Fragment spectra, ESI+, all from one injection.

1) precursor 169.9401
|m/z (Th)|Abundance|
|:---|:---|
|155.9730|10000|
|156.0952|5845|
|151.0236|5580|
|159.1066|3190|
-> Likely inorganic or metal-containing ion. A better scan would help confirm this. Estimated probability 0.78. Elutes at 7.3 min.

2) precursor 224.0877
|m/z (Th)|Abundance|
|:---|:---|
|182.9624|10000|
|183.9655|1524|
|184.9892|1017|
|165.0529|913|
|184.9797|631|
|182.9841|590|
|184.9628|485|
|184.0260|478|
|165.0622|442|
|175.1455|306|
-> Likely inorganic or metal-containing ion. Estimated probability 0.80. Elutes at 7.4 min.

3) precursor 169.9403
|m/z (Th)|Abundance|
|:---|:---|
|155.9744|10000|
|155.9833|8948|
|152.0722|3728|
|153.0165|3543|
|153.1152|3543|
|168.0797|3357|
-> Likely inorganic or metal-containing ion. A better scan would help confirm this. Estimated probability 0.77. Elutes at 7.4 min.

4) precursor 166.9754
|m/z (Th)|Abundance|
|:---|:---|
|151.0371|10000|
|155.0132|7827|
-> Likely inorganic or metal-containing ion. A better scan would help confirm this. Estimated probability 0.71. Elutes at 7.4 min.

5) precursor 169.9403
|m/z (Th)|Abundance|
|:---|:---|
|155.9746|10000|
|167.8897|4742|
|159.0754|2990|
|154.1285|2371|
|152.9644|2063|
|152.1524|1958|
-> Likely inorganic or metal-containing ion. A better scan would help confirm this. Estimated probability 0.76. Elutes at 7.4 min.

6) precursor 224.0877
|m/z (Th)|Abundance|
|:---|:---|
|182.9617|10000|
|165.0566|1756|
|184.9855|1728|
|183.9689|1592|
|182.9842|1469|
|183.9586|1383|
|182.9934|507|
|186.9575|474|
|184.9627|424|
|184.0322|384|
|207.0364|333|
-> Likely inorganic or metal-containing ion. Estimated probability 0.80. Elutes at 7.4 min.

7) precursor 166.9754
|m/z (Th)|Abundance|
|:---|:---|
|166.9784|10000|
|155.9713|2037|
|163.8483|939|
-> Likely inorganic or metal-containing ion. A better scan would help confirm this. Estimated probability 0.68. Elutes at 7.4 min.

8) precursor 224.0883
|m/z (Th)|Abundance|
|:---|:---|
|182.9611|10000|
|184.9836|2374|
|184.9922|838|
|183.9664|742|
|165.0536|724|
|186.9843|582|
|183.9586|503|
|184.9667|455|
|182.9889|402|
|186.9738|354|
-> Likely inorganic or metal-containing ion. A better scan would help confirm this. Estimated probability 0.68. Elutes at 7.7 min.

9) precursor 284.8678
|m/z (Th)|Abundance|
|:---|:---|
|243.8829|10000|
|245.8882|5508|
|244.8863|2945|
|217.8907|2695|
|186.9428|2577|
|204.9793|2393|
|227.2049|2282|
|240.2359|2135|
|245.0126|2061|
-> Likely inorganic or metal-containing ion. Estimated probability 0.65. Elutes at 8.1 min.

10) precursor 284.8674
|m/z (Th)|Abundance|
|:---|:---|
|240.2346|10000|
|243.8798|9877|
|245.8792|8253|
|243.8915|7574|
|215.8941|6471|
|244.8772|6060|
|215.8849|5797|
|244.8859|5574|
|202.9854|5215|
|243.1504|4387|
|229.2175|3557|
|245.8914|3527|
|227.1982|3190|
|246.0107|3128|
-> Likely inorganic or metal-containing ion. Estimated probability 0.65. Elutes at 8.2 min.

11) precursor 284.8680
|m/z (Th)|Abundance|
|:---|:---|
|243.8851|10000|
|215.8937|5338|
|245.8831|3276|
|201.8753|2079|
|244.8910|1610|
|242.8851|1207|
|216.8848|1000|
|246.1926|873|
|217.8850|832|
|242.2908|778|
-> Likely inorganic or metal-containing ion. Estimated probability 0.65. Elutes at 8.5 min.

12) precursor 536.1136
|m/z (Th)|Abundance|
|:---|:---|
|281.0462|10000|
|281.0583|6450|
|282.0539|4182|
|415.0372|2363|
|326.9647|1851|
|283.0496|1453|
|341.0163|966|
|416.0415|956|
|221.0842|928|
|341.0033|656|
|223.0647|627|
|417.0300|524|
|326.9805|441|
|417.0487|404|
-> Likely siloxane background ion. A better scan would help confirm this. Estimated probability 0.93. Elutes at 10.3 min.

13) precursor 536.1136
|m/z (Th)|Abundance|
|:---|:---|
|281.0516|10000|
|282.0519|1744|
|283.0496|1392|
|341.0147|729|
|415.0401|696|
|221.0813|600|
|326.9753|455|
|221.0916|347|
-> Likely siloxane background ion. Estimated probability 0.95. Elutes at 10.3 min.

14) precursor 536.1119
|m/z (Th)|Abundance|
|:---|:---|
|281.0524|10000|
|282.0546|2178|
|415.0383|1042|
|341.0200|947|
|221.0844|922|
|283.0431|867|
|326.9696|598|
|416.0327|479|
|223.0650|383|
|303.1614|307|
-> Likely siloxane background ion. Estimated probability 0.95. Elutes at 10.4 min.

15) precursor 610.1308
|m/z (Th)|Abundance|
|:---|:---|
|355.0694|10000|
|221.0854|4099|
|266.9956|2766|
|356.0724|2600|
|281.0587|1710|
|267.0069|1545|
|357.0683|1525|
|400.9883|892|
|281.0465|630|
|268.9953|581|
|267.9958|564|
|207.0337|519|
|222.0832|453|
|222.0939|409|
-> Likely siloxane background ion. Estimated probability 0.95. Elutes at 11.1 min.

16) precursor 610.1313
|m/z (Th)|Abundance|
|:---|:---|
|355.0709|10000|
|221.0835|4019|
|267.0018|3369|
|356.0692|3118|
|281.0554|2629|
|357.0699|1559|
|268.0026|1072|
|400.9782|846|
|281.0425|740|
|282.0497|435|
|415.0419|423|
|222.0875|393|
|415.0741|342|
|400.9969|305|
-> Likely siloxane background ion. Estimated probability 0.95. Elutes at 11.2 min.

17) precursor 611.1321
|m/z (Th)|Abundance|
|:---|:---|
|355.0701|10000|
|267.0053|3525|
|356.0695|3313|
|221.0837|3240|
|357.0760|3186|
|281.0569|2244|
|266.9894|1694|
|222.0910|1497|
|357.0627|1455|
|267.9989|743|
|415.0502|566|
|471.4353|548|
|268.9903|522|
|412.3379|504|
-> Likely siloxane background ion. Estimated probability 0.95. Elutes at 11.2 min.

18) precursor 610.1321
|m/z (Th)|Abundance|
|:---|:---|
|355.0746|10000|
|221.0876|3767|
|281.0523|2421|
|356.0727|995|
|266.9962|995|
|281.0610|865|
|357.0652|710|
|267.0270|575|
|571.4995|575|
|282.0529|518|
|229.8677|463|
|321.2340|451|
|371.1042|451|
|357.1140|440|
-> Likely siloxane background ion. Estimated probability 0.95. Elutes at 11.3 min.

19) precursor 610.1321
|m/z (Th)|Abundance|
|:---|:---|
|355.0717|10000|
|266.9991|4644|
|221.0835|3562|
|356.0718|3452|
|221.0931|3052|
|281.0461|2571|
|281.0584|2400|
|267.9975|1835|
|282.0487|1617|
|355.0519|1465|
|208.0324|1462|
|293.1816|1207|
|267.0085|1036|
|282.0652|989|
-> Likely siloxane background ion. A better scan would help confirm this. Estimated probability 0.93. Elutes at 11.3 min.

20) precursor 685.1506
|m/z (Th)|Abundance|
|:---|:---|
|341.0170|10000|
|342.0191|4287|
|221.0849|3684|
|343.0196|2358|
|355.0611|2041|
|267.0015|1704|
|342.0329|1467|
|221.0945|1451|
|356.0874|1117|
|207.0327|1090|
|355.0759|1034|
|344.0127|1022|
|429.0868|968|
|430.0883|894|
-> Likely siloxane background ion. Estimated probability 0.95. Elutes at 11.8 min.

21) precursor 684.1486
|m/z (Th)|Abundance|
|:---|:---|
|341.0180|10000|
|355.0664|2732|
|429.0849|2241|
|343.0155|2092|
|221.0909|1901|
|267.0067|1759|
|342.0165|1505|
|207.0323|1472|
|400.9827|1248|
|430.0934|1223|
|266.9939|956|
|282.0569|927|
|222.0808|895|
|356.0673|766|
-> Likely siloxane background ion. Estimated probability 0.95. Elutes at 11.8 min.

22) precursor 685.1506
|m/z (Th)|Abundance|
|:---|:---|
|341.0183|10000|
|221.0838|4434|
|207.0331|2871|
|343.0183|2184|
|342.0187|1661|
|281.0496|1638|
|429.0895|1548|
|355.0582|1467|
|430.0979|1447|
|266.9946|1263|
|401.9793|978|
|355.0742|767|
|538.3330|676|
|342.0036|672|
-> Likely siloxane background ion. Estimated probability 0.95. Elutes at 11.9 min.

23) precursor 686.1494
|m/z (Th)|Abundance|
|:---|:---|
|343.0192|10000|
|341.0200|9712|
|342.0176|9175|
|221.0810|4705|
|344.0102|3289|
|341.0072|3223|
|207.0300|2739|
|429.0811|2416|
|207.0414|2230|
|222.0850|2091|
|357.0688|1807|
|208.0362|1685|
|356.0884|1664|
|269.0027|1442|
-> Likely siloxane background ion. A better scan would help confirm this. Estimated probability 0.93. Elutes at 11.9 min.

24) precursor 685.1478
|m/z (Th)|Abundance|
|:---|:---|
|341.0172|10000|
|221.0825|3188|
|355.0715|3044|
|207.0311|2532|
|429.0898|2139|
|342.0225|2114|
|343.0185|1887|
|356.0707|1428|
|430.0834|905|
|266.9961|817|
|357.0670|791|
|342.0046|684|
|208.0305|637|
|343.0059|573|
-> Likely siloxane background ion. Estimated probability 0.95. Elutes at 11.9 min.

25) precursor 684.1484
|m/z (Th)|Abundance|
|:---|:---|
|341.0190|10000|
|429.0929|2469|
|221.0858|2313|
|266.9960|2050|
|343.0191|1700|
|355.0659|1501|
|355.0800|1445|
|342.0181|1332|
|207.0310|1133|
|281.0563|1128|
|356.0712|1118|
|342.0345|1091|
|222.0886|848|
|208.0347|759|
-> Likely siloxane background ion. Estimated probability 0.95. Elutes at 12.0 min.

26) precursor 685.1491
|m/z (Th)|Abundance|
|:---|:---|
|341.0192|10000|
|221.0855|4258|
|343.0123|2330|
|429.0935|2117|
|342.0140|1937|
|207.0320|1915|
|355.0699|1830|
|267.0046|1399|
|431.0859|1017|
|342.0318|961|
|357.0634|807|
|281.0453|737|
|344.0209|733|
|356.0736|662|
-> Likely siloxane background ion. Estimated probability 0.95. Elutes at 12.0 min.

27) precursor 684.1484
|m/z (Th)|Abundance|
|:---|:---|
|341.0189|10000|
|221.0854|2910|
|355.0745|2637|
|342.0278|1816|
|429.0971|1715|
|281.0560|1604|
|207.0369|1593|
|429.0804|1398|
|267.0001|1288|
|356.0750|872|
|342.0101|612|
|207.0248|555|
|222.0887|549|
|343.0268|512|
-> Likely siloxane background ion. Estimated probability 0.95. Elutes at 12.0 min.

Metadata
Sample: run type: blank; method: UPLC-QTOF DDA MS/MS, 1 uL injection
Dataset: Zostera 171106 CDWpeak 150-1200mz
Keywords: seagrass
Repository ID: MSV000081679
